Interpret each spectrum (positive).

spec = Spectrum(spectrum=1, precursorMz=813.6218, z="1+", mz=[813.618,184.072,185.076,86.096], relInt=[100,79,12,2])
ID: Lipid PC 38:3 (C46H86NO8P, [M+H]+); chains and positions are not fixed. What was isolated is the M+1 isotope of that ion. Estimated probability 0.93.

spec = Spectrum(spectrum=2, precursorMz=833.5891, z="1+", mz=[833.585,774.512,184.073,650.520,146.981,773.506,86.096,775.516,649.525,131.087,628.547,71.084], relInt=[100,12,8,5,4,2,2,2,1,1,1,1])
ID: Mass differences fit C3H9N to 774.512. By mass alone: 86.096 C5H12N+. Formula: undetermined. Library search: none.

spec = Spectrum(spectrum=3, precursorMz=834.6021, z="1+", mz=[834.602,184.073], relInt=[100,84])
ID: Ion C48H85NO8P+, likely [M+H]+ of C48H84NO8P; structure open. Likely class: Glycerophospholipids. Estimated probability 0.87.
Assigned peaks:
- 834.602 C48H85NO8P+ (precursor)
- 184.073 C5H15NO4P+

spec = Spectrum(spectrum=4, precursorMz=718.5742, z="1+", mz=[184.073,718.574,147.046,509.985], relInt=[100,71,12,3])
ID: Probably PC O-32:1, C40H80NO7P, as [M+H]+. Estimated probability 0.82.
Assigned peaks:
- 718.574 C40H81NO7P+ (precursor)
- 184.073 C5H15NO4P+

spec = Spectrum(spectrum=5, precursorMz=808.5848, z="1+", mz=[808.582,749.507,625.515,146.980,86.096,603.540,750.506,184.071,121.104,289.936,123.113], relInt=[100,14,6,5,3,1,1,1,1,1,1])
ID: Composition C44H84NNaO8P+; not identified further. Likely class: Glycerophospholipids. Estimated probability 0.95.
Assigned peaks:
- 808.582 C44H84NNaO8P+ (precursor)
- 750.506 C40H74NNaO8P+ loss of C4H10
- 749.507 C41H75NaO8P+ loss of C3H9N
- 86.096 C5H12N+

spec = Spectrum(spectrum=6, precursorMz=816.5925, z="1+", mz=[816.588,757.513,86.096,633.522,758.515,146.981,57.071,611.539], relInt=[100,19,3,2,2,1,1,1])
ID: Ion C46H84NNaO7P+, likely [M+Na]+ of C46H84NO7P; structure open. Likely class: Glycerophospholipids. Estimated probability 0.85.
Assigned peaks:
- 816.588 C46H84NNaO7P+ (precursor)
- 757.513 C43H75NaO7P+ loss of C3H9N
- 146.981 C2H5NaO4P+
- 86.096 C5H12N+
- 57.071 C4H9+

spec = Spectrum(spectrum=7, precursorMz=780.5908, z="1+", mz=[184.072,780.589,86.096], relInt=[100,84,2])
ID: Tentative composition C45H83NO7P+. Another ion of the same compound would help confirm this. Estimated probability 0.82.
Assigned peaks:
- 780.589 C45H83NO7P+ (precursor)
- 184.072 C5H15NO4P+

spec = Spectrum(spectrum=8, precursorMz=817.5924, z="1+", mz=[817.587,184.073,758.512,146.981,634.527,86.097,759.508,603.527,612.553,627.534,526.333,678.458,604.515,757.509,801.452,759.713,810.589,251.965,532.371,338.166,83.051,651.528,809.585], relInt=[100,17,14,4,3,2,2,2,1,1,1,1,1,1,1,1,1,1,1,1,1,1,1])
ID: Tentative composition C46H84NNaO7P+. What was isolated is the M+1 isotope of that ion. Estimated probability 0.83.

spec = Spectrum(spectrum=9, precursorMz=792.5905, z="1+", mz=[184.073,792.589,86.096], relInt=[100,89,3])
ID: Probably PC O-38:6, C46H82NO7P, as [M+H]+. Estimated probability 0.86.
Assigned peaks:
- 792.589 C46H83NO7P+ (precursor)
- 184.073 C5H15NO4P+

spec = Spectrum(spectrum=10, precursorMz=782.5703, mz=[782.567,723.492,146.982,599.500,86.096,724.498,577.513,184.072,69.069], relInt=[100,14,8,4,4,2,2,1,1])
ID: Probably PC 34:1, C42H82NO8P, as [M+Na]+. Estimated probability 0.79.
Assigned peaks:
- 782.567 C42H82NNaO8P+ (precursor)
- 723.492 C39H73NaO8P+ loss of C3H9N
- 577.513 C35H70NaO4+
- 146.982 C2H5NaO4P+
- 86.096 C5H12N+

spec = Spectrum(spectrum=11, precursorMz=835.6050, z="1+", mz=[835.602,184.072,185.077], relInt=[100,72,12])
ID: Probably PC 40:6, C48H84NO8P, as [M+H]+. What was isolated is the M+1 isotope of that ion. Estimated probability 0.90.

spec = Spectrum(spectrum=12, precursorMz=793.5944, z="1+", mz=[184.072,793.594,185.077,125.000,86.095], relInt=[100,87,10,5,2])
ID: Probably PC O-38:6, C46H82NO7P, as [M+H]+. What was isolated is the M+1 isotope of that ion. Estimated probability 0.83.

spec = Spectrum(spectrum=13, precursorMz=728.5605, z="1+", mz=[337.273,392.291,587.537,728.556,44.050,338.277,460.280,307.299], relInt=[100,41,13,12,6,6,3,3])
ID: A weak lead: PE O-36:3, C41H78NO7P, [M+H]+. Estimated probability 0.51.
Assigned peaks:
- 728.556 C41H79NO7P+ (precursor)
- 587.537 C39H71O3+ loss of C2H8NO4P
- 392.291 C20H43NO4P+
- 337.273 C21H37O3+
- 44.050 C2H6N+

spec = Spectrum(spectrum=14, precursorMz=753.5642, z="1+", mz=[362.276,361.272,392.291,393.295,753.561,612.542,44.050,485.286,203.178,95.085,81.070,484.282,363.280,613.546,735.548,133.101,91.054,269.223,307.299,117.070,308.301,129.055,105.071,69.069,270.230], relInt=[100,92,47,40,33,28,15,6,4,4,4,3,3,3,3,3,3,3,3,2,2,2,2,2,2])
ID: Mass differences fit C2H8NO4P to 612.542. By mass alone: 44.050 C2H6N+. Ranked ion formulas (unconfirmed): C42H77N2O9+ 0.08. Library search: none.

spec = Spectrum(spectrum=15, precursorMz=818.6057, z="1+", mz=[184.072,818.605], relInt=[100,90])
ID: Ion C48H85NO7P+, likely [M+H]+ of C48H84NO7P; structure open. Likely class: Glycerophospholipids. Estimated probability 0.89.
Assigned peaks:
- 818.605 C48H85NO7P+ (precursor)
- 184.072 C5H15NO4P+

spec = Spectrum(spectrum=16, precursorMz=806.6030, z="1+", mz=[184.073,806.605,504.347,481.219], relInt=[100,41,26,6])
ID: Tentative composition C47H85NO7P+. Estimated probability 0.53.
Assigned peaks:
- 806.605 C47H85NO7P+ (precursor)
- 184.073 C5H15NO4P+

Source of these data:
Sample origin: Homo sapiens
Instrument: 6545 Q-TOF LC/MS
Study: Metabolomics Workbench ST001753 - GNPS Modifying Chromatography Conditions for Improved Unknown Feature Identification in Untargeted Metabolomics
Keywords: GNPS
